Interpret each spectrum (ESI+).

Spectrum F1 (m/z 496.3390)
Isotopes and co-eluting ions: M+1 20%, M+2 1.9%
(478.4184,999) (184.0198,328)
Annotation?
Best ion formula, uncertain: C24H51NO7P+. This scan alone may not settle the call. Much of the strong signal is not assigned to this ion. It comes off at 5408 s. Collision energy 35.

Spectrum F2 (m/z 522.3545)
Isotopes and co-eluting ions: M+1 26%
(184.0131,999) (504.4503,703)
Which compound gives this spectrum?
Best ion formula, uncertain: C26H53NO7P+. This scan alone may not settle the call. It comes off at 5410 s. Collision energy 35.

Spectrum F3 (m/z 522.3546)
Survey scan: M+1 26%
(184.0006,999)(C3H7NO6P+) (504.4309,659)
What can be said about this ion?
Best ion formula, uncertain: C26H53NO7P+. This scan alone may not settle the call. It comes off at 5412 s. Collision energy 35.

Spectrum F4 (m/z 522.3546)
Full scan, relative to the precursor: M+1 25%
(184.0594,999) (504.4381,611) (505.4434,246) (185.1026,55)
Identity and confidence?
Best ion formula, uncertain: C26H53NO7P+. This scan alone may not settle the call. It comes off at 5416 s. Collision energy 35.

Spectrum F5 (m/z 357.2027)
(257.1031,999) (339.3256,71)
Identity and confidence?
Best ion formula, uncertain: C20H30NaO4+. Another ion of the same compound would help confirm this. Much of the strong signal is not assigned to this ion. It comes off at 5422 s. Collision energy 35.

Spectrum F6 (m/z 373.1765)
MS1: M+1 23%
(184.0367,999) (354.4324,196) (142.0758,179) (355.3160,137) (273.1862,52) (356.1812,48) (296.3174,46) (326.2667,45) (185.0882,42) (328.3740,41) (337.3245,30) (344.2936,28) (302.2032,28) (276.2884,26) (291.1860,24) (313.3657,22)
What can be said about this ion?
Best ion formula, uncertain: C20H30KO4+. Another ion of the same compound would help confirm this. Much of the strong signal is not assigned to this ion. It comes off at 5423 s. Collision energy 35.

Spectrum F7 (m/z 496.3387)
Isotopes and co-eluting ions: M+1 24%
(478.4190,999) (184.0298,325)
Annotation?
Best ion formula, uncertain: C24H51NO7P+. This scan alone may not settle the call. Much of the strong signal is not assigned to this ion. It comes off at 5429 s. Collision energy 35.

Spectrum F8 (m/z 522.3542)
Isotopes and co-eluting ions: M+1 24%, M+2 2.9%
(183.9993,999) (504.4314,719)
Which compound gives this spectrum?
Best ion formula, uncertain: C26H53NO7P+. This scan alone may not settle the call. It comes off at 5433 s. Collision energy 35.

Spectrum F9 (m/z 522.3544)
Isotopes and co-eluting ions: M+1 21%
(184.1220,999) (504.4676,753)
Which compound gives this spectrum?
Best ion formula, uncertain: C26H53NO7P+. This scan alone may not settle the call. Much of the strong signal is not assigned to this ion. It comes off at 5435 s. Collision energy 35.

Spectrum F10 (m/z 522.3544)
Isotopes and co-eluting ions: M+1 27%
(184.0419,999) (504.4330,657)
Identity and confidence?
Best ion formula, uncertain: C26H53NO7P+. This scan alone may not settle the call. It comes off at 5437 s. Collision energy 35.

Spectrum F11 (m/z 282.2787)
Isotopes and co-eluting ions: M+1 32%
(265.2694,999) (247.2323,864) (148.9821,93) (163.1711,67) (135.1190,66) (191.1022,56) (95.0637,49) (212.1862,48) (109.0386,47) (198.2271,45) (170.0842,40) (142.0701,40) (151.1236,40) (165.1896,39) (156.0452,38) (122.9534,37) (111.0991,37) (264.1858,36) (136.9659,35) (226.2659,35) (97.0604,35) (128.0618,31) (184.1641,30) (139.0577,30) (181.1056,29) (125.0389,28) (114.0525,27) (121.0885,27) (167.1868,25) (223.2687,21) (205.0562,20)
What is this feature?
Best ion formula, uncertain: C18H36NO+. This scan alone may not settle the call. Much of the strong signal is not assigned to this ion. It comes off at 5469 s. Collision energy 35.

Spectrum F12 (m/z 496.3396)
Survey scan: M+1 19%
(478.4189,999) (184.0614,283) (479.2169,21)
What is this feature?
Best ion formula, uncertain: C24H51NO7P+. This scan alone may not settle the call. Much of the strong signal is not assigned to this ion. It comes off at 5479 s. Collision energy 35.

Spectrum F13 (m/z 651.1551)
(271.1013,999)(C9H19O9+) (519.2296,560) (619.5226,220) (632.6414,97) (633.6199,80) (589.4747,75) (565.2778,48) (433.0895,46) (423.4857,42) (509.5438,36) (590.4307,33) (475.2413,31) (587.1035,28) (614.8178,28) (618.4565,24)
Annotation?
Best ion formula, uncertain: C27H32NaO17+. This scan alone may not settle the call. The spectrum may be mixed. It comes off at 5486 s. Collision energy 35.

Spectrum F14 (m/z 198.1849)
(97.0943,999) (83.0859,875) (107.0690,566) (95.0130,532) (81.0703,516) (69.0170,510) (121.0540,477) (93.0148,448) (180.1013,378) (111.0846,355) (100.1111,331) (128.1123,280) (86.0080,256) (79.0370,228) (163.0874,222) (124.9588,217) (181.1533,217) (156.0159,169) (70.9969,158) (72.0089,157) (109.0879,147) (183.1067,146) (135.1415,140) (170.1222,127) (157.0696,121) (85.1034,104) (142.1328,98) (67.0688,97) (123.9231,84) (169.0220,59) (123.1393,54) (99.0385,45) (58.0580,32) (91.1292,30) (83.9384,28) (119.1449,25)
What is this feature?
Best ion formula, uncertain: C12H24NO+. Much of the strong signal is not assigned to this ion. It comes off at 5497 s. Collision energy 35.

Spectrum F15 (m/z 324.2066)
(268.1808,999)(C17H22N3+) (212.1506,39)
What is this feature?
Best ion formula, uncertain: C20H26N3O+. It comes off at 5500 s. Collision energy 35.

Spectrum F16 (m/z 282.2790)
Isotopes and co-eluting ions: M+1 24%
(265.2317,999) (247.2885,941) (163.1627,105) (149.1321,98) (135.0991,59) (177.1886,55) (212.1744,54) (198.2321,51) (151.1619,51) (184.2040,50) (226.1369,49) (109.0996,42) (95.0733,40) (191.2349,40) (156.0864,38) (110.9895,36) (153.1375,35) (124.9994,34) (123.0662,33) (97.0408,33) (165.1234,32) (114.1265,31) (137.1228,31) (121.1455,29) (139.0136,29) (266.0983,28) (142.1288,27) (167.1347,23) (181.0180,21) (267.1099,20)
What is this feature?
Best ion formula, uncertain: C18H36NO+. Much of the strong signal is not assigned to this ion. It comes off at 5504 s. Collision energy 35.

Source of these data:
Listed for the study as a whole: Petroselinum crispum, blank sample
MS platform: LTQ-FT (Thermo Fisher Scientific)
Sample: treatment: cultivation shelf grown; cultivar: Paramount; organism: Petroselinum crispum; tissue: root
Title: LC-MS analysis of parsley
